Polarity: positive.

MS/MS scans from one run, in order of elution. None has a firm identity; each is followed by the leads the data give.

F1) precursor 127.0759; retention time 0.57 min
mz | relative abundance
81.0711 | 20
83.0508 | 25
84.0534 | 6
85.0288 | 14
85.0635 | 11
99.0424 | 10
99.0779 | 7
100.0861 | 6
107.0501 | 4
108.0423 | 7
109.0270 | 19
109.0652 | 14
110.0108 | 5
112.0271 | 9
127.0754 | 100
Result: Ion formula probably C7H11O2+. This scan alone may not settle the call.

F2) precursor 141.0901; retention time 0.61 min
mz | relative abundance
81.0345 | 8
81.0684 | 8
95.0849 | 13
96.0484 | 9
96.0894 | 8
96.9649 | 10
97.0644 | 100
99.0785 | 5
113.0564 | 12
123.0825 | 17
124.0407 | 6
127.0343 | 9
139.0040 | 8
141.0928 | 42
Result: Neutral losses: CH2O2 to 95.0849. Fragments with one fitting formula: 97.0644 C6H9O+, 95.0849 C7H11+. No confident formula. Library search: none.

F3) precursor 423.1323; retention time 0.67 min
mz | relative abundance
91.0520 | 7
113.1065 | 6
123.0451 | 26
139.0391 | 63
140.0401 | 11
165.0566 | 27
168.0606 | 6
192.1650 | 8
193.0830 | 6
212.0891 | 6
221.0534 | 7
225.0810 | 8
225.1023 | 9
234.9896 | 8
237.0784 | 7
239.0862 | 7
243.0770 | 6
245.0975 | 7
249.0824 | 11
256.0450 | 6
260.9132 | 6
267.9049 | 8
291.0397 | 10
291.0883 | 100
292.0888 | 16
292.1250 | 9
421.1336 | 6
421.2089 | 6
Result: Neutral losses: C5H8O4 to 291.0883. Fragments with one fitting formula: 139.0391 C7H7O3+, 113.1065 C6H13N2+. No confident formula. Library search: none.

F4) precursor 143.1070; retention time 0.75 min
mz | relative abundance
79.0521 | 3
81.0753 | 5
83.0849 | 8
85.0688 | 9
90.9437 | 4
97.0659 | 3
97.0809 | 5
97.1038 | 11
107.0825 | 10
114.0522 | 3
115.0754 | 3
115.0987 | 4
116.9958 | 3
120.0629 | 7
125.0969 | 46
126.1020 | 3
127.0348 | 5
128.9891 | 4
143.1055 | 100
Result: Composition C8H15O2+; not identified further. This scan alone may not settle the call.

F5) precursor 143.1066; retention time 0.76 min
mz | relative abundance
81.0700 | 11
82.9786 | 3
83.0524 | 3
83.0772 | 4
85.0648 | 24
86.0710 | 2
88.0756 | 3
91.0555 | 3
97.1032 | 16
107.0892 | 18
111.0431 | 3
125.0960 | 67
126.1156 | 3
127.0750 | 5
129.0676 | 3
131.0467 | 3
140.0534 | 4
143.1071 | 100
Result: Ion C8H15O2+, likely [M+H]+ of C8H14O2; structure open. This scan alone may not settle the call.
Annotated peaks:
  81.0700 C6H9+ (C2H6O2 lost)
  85.0648 C5H9O+ (C3H6O lost)
  125.0960 C8H13O+ (H2O lost)
  127.0750 C7H11O2+ (CH4 lost)
  143.1071 precursor

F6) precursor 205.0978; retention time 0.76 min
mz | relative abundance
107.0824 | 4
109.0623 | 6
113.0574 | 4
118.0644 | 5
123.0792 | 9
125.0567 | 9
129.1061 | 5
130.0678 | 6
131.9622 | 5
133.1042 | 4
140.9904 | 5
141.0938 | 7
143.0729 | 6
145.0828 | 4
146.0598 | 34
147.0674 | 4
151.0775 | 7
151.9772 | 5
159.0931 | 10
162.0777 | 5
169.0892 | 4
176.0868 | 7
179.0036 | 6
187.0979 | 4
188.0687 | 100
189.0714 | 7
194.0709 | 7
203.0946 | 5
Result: Ion C11H13N2O2+, likely [M+H]+ of C11H12N2O2; structure open.

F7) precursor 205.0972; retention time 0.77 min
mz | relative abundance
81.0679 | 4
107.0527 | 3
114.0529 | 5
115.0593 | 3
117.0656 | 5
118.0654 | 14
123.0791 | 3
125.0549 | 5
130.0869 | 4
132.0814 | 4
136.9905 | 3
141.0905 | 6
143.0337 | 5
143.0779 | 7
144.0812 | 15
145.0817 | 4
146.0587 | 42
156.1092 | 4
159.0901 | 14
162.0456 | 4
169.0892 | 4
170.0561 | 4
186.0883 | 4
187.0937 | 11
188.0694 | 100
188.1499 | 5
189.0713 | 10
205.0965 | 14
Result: Ion C11H13N2O2+, likely [M+H]+ of C11H12N2O2; structure open. This scan alone may not settle the call.
Ranked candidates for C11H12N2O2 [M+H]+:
  Tryptophan, NC(Cc1c[nH]c2ccccc12)C(=O)O (0.16)
  2-(1H-indol-3-ylmethylamino)acetic acid, O=C(O)CNCc1c[nH]c2ccccc12 (0.09)
  something else (0.75)
Annotated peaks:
  117.0656 C4H9N2O2+ (C7H4 lost)
  118.0654 C8H8N+ (C3H5NO2 lost)
  132.0814 C9H10N+ (C2H3NO2 lost)
  144.0812 C10H10N+ (CH3NO2 lost)
  188.0694 C11H10NO2+ (NH3 lost)
  205.0965 precursor

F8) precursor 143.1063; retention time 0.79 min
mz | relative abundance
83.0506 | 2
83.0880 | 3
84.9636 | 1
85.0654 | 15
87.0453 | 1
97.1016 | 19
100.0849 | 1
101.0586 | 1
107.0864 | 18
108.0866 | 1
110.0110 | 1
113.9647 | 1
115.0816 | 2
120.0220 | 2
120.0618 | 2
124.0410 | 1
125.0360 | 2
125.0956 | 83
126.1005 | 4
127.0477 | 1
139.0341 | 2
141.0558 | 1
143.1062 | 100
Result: Ion C8H15O2+, likely [M+H]+ of C8H14O2; structure open. This scan alone may not settle the call.
Ranked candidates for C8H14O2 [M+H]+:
  CCCC1CCCC(=O)O1 (0.07)
  gamma-Octanolactone, CCCCC1CCC(=O)O1 (0.03)
  4-hydroxy-6-methylhept-3-en-2-one, CC(=O)C=C(O)CC(C)C (0.03)
  something else (0.87)
Annotated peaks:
  85.0654 C5H9O+ (C3H6O lost)
  97.1016 C7H13+ (CH2O2 lost)
  125.0956 C8H13O+ (H2O lost)
  143.1062 precursor

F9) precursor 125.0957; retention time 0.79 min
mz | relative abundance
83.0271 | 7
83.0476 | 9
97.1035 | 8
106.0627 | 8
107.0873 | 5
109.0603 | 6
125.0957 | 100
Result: Ion formula probably C8H13O+.

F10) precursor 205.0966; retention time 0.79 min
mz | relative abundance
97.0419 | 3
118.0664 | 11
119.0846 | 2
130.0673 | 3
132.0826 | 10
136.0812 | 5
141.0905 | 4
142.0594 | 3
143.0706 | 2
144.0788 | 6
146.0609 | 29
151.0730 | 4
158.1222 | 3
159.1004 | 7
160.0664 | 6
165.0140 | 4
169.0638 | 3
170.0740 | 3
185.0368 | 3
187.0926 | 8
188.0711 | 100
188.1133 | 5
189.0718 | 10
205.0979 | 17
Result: Ion C11H13N2O2+, likely [M+H]+ of C11H12N2O2; structure open. This scan alone may not settle the call.
Ranked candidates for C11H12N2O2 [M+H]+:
  2-(1H-indol-3-ylmethylamino)acetic acid, O=C(O)CNCc1c[nH]c2ccccc12 (0.38)
  Tryptophan, NC(Cc1c[nH]c2ccccc12)C(=O)O (0.10)
  something else (0.52)
Annotated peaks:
  188.0711 C11H10NO2+ (NH3 lost)
  205.0979 precursor

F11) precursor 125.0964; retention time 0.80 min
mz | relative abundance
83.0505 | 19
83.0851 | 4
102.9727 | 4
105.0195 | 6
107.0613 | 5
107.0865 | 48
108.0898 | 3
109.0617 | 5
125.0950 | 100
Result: Composition C8H13O+; not identified further. This scan alone may not settle the call.

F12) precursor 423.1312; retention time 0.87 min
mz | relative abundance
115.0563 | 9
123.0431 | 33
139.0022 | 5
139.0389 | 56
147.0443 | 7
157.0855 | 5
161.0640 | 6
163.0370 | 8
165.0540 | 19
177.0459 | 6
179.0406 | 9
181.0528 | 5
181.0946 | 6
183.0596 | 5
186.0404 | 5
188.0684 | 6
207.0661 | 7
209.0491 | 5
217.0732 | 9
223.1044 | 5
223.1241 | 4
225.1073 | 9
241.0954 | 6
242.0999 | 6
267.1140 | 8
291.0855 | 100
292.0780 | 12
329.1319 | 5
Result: Fragments with one fitting formula: 157.0855 C8H13O3+, 139.0389 C7H7O3+. No confident formula. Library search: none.

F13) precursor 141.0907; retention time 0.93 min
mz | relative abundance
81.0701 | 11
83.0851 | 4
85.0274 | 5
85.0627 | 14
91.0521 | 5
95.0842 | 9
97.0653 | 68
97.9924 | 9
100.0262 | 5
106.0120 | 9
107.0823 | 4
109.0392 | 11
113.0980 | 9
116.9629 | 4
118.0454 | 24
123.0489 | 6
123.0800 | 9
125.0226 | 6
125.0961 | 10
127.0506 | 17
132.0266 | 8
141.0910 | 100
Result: Ion C8H13O2+, likely [M+H]+ of C8H12O2; structure open.

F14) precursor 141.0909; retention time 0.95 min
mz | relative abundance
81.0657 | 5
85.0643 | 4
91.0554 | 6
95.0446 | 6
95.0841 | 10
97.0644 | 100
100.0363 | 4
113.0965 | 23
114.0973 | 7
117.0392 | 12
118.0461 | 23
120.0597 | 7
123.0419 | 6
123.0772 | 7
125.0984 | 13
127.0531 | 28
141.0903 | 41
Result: Composition C8H13O2+; not identified further. This scan alone may not settle the call.
Annotated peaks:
  97.0644 C6H9O+ (C2H4O lost)
  113.0965 C7H13O+ (CO lost)
  141.0903 precursor

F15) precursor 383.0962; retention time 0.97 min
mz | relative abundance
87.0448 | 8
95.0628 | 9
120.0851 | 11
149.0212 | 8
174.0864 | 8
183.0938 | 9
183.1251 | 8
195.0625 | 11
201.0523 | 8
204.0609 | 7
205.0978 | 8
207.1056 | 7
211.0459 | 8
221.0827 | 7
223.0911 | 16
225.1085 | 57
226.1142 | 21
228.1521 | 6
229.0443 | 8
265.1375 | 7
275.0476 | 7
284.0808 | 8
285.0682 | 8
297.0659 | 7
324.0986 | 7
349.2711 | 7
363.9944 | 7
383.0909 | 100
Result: Fragments with one fitting formula: 174.0864 C6H12N3O3+. No confident formula. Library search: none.

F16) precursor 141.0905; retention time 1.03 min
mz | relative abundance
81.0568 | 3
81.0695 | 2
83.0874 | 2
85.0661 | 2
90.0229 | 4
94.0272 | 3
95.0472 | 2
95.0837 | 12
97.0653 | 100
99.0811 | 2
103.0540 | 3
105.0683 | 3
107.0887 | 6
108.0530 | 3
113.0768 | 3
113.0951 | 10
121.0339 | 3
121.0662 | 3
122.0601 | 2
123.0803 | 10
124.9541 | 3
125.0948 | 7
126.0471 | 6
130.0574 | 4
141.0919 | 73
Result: Composition C8H13O2+; not identified further. This scan alone may not settle the call.
Annotated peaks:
  97.0653 C6H9O+ (C2H4O lost)
  113.0951 C7H13O+ (CO lost)
  123.0803 C8H11O+ (H2O lost)
  141.0919 precursor

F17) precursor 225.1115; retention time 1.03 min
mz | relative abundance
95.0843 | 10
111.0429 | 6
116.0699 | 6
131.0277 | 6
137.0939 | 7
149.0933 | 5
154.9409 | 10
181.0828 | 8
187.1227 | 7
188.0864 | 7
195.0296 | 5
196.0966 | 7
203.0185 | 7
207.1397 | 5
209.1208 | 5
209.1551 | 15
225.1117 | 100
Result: Ion formula probably C12H17O4+. This scan alone may not settle the call.

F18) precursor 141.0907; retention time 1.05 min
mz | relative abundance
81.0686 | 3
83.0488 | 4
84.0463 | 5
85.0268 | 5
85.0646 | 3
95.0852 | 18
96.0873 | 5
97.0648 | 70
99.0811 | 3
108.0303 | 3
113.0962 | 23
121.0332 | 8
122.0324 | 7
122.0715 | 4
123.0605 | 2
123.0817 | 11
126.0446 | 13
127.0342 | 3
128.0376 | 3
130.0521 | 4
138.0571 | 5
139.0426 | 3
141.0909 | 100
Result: Ion C8H13O2+, likely [M+H]+ of C8H12O2; structure open. This scan alone may not settle the call.
Annotated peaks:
  83.0488 C5H7O+ (C3H6O lost)
  85.0646 C5H9O+ (C3H4O lost)
  95.0852 C7H11+ (CH2O2 lost)
  97.0648 C6H9O+ (C2H4O lost)
  113.0962 C7H13O+ (CO lost)
  141.0909 precursor

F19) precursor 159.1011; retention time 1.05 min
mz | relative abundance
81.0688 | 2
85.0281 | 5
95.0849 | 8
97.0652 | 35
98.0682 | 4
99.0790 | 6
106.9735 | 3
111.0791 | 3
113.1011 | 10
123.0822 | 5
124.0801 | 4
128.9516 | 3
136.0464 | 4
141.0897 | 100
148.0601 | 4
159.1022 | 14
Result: Composition C8H15O3+; not identified further. This scan alone may not settle the call.
